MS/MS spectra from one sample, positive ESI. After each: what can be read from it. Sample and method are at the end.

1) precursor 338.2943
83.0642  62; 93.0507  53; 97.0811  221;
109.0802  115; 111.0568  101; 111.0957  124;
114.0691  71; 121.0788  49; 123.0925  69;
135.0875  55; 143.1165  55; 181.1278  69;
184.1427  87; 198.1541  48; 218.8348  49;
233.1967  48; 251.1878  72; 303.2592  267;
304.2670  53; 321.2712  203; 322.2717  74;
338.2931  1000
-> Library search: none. Formula: undetermined. Low-mass fragments fit 123.0925 C7H11N2+. Eluted at 7.8 min.

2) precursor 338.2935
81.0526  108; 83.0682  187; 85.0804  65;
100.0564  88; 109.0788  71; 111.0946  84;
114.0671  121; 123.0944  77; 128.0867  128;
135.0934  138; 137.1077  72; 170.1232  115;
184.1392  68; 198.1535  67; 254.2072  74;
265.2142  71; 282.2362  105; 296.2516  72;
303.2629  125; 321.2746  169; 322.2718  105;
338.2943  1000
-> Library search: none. Formula: undetermined. Low-mass fragments fit 137.1077 C8H13N2+. Eluted at 7.8 min.

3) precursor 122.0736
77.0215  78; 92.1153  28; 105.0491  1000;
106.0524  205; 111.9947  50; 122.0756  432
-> Tentative composition C5H13ClN+. This scan alone may not settle the call. Eluted at 7.8 min.

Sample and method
Species named by the depositors: Homo sapiens
MS platform: maXis
Sample metadata: material: culture supernatant; setting: aerobic; method: C18 reverse phase, positive ESI, maXis Impact HD; strain: Campylobacter coli JV20; extract: SPE, 100% methanol elution; medium: tryptic soy broth
Dataset: HMP cultures full set
Keywords: bacteria, cultures, gut
